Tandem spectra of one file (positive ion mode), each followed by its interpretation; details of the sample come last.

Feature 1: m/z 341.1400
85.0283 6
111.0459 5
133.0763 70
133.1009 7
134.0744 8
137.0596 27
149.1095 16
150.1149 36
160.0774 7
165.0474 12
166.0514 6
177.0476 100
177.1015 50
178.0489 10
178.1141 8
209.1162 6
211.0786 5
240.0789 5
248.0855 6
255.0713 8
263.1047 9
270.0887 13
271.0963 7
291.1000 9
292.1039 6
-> Low-mass fragments fit 133.1009 C10H13+, 133.0763 C8H9N2+, 85.0283 C4H5O2+. Observed at 4.3 min.

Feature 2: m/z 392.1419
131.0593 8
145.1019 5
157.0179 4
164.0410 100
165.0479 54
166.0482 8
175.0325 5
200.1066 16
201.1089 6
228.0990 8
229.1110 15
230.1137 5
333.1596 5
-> No confident match or formula. Observed at 5.4 min.

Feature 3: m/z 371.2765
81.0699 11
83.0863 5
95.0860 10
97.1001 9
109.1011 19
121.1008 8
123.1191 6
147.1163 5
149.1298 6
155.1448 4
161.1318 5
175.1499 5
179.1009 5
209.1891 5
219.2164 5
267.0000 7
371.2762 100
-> Low-mass fragments fit 161.1318 C12H17+, 147.1163 C11H15+, 121.1008 C9H13+, 109.1011 C8H13+, 95.0860 C7H11+, 83.0863 C6H11+, 81.0699 C6H9+. Observed at 6.9 min.

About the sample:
MS platform: maXis
Run type: blank
Title: SD Zoo - Rhino serum - 2020
Tags: Rhino, serum metabolome
Accession: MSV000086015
